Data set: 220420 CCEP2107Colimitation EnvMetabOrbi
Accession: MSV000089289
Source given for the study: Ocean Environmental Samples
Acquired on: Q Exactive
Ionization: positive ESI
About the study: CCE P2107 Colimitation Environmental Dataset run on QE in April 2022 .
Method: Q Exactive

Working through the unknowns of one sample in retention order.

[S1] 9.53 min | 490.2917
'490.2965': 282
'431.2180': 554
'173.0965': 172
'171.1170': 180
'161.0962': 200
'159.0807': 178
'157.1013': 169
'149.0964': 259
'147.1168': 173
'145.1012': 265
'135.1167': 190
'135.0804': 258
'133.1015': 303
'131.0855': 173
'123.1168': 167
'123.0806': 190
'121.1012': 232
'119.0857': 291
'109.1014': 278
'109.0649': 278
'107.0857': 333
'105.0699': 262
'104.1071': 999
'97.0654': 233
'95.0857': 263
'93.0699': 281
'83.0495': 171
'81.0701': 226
Probably LPC 14:0, C22H46NO7P, as [M+Na]+.
Peak assignments: m/z 490.2965 C22H46NNaO7P+ (precursor); m/z 431.2180 C19H37NaO7P+ (C3H9N lost); m/z 173.0965 C12H13O+; m/z 171.1170 C13H15+; m/z 161.0962 C11H13O+; m/z 159.0807 C11H11O+; m/z 157.1013 C12H13+; m/z 149.0964 C10H13O+; m/z 147.1168 C11H15+; m/z 145.1012 C11H13+; m/z 135.1167 C10H15+; m/z 135.0804 C9H11O+; m/z 133.1015 C10H13+; m/z 131.0855 C10H11+; m/z 123.1168 C9H15+; m/z 123.0806 C8H11O+; m/z 121.1012 C9H13+; m/z 119.0857 C9H11+; m/z 109.1014 C8H13+; m/z 109.0649 C7H9O+; m/z 107.0857 C8H11+; m/z 105.0699 C8H9+; m/z 104.1071 C5H14NO+; m/z 97.0654 C6H9O+; m/z 95.0857 C7H11+; m/z 93.0699 C7H9+; m/z 83.0495 C5H7O+; m/z 81.0701 C6H9+

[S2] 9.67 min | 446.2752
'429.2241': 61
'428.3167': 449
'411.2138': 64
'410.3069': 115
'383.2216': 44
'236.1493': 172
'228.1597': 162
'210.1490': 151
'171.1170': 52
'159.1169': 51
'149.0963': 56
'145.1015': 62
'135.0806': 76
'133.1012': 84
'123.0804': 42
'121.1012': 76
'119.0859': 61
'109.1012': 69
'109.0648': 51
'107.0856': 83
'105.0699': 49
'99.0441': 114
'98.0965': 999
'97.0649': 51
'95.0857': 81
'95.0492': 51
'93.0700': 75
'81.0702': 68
Ion formula probably C22H40NO8+. A better scan would help confirm this.
Peak assignments: m/z 236.1493 C10H22NO5+; m/z 228.1597 C12H22NO3+; m/z 210.1490 C12H20NO2+; m/z 171.1170 C13H15+; m/z 159.1169 C12H15+; m/z 149.0963 C10H13O+; m/z 145.1015 C11H13+; m/z 135.0806 C9H11O+; m/z 133.1012 C10H13+; m/z 123.0804 C8H11O+; m/z 121.1012 C9H13+; m/z 119.0859 C9H11+; m/z 109.1012 C8H13+; m/z 109.0648 C7H9O+; m/z 107.0856 C8H11+; m/z 105.0699 C8H9+; m/z 99.0441 C5H7O2+; m/z 97.0649 C6H9O+; m/z 95.0857 C7H11+; m/z 95.0492 C6H7O+; m/z 93.0700 C7H9+; m/z 81.0702 C6H9+

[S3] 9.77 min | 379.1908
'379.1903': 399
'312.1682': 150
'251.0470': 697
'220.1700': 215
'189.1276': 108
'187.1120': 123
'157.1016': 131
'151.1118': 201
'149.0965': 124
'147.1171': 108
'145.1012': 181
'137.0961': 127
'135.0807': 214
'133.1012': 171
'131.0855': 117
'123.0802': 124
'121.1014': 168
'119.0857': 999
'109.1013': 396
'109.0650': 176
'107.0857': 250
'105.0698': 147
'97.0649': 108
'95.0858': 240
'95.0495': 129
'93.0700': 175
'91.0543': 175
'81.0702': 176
Fragments with one fitting formula: 157.1016 C12H13+, 151.1118 C10H15O+, 149.0965 C10H13O+, 147.1171 C11H15+, 145.1012 C11H13+, 137.0961 C9H13O+, 135.0807 C9H11O+, 133.1012 C10H13+, 131.0855 C10H11+, 123.0802 C8H11O+, 121.1014 C9H13+, 119.0857 C9H11+, 109.1013 C8H13+, 109.0650 C7H9O+, 107.0857 C8H11+, 105.0698 C8H9+, 97.0649 C6H9O+, 95.0858 C7H11+, 95.0495 C6H7O+, 93.0700 C7H9+, 91.0543 C7H7+, 81.0702 C6H9+. Commonly read as 91.0543 (benzyl or tropylium), though other structures fit.

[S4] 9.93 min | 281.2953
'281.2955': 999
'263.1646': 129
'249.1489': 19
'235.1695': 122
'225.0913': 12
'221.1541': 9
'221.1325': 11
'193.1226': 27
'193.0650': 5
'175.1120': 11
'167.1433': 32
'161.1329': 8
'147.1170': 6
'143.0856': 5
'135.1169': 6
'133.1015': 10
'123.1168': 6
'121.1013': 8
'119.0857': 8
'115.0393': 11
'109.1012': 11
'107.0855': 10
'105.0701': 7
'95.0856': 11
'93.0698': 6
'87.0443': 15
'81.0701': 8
Fragments with one fitting formula: 109.1012 C8H13+, 95.0856 C7H11+, 81.0701 C6H9+.

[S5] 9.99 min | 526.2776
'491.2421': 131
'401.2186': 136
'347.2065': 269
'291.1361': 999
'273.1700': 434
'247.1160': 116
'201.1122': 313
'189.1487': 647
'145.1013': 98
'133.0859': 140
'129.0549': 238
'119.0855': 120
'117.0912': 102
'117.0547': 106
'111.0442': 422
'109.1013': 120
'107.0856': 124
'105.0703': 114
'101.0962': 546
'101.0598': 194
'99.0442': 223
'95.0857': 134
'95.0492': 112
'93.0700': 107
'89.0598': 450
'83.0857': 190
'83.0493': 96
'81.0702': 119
Candidate ion formulas, none certain: C23H45NO10P+ (100% of fragment height); C28H41NNaO7+ (100% of fragment height). Under C23H45NO10P+: fragments: 491.2421 C23H40O9P+, 347.2065 C17H31O7+, 291.1361 C13H24O5P+, 273.1700 C14H25O5+, 201.1122 C10H17O4+, 189.1487 C10H21O3+, 145.1013 C11H13+, 133.0859 C6H13O3+, 129.0549 C6H9O3+, 119.0855 C9H11+, 117.0912 C6H13O2+, 117.0547 C5H9O3+, 111.0442 C6H7O2+, 109.1013 C8H13+, 107.0856 C8H11+, 105.0703 C8H9+, 101.0962 C6H13O+, 101.0598 C5H9O2+, 99.0442 C5H7O2+, 95.0857 C7H11+, 95.0492 C6H7O+, 93.0700 C7H9+, 89.0598 C4H9O2+, 83.0857 C6H11+, 83.0493 C5H7O+, 81.0702 C6H9+.

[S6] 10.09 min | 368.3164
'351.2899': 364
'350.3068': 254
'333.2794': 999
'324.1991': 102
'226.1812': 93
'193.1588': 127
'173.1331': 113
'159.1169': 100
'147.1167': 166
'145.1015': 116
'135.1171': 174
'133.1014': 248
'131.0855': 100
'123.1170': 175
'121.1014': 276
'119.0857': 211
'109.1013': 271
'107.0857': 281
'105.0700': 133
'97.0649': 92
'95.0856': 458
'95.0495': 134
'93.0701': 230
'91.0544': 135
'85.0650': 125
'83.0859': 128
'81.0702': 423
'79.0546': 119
A weak lead: FA 20:1 amide of glycine, C22H41NO3, [M+H]+.
Peak assignments: m/z 351.2899 C22H39O3+ (NH3 lost); m/z 350.3068 C22H40NO2+ (H2O lost); m/z 333.2794 C22H37O2+ (H2O + NH3 lost); m/z 226.1812 C13H24NO2+; m/z 193.1588 C13H21O+; m/z 173.1331 C13H17+; m/z 159.1169 C12H15+; m/z 147.1167 C11H15+; m/z 145.1015 C11H13+; m/z 135.1171 C10H15+; m/z 133.1014 C10H13+; m/z 131.0855 C10H11+; m/z 123.1170 C9H15+; m/z 121.1014 C9H13+; m/z 119.0857 C9H11+; m/z 109.1013 C8H13+; m/z 107.0857 C8H11+; m/z 105.0700 C8H9+; m/z 97.0649 C6H9O+; m/z 95.0856 C7H11+; m/z 95.0495 C6H7O+; m/z 93.0701 C7H9+; m/z 91.0544 C7H7+; m/z 85.0650 C5H9O+; m/z 83.0859 C6H11+; m/z 81.0702 C6H9+; m/z 79.0546 C6H7+

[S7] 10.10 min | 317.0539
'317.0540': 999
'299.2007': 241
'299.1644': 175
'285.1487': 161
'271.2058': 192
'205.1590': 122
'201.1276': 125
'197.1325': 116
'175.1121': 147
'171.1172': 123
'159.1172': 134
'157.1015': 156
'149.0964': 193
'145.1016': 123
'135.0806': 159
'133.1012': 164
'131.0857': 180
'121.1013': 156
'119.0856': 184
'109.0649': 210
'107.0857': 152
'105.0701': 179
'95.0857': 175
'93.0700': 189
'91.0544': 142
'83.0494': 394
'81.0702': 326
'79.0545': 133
Fragments with one fitting formula: 135.0806 C9H11O+, 109.0649 C7H9O+, 107.0857 C8H11+, 105.0701 C8H9+, 95.0857 C7H11+, 93.0700 C7H9+, 91.0544 C7H7+, 83.0494 C5H7O+, 81.0702 C6H9+, 79.0545 C6H7+. Commonly read as 91.0544 (benzyl or tropylium), though other structures fit.

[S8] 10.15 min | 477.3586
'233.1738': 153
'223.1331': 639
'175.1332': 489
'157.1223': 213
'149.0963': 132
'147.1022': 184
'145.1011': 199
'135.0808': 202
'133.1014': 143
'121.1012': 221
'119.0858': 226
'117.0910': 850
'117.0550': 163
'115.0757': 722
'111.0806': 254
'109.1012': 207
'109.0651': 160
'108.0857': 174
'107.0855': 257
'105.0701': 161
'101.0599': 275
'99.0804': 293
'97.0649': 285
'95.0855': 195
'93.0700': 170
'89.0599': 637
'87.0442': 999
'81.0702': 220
Candidate ion formulas, none certain: C29H49O5+ (100% of fragment height). Under C29H49O5+: fragments: 223.1331 C13H19O3+, 175.1332 C9H19O3+, 157.1223 C9H17O2+, 149.0963 C10H13O+, 147.1022 C7H15O3+, 145.1011 C11H13+, 135.0808 C9H11O+, 133.1014 C10H13+, 121.1012 C9H13+, 119.0858 C9H11+, 117.0910 C6H13O2+, 117.0550 C5H9O3+, 115.0757 C6H11O2+, 111.0806 C7H11O+, 109.1012 C8H13+, 109.0651 C7H9O+, 107.0855 C8H11+, 105.0701 C8H9+, 101.0599 C5H9O2+, 99.0804 C6H11O+, 97.0649 C6H9O+, 95.0855 C7H11+, 93.0700 C7H9+, 87.0442 C4H7O2+, 81.0702 C6H9+.
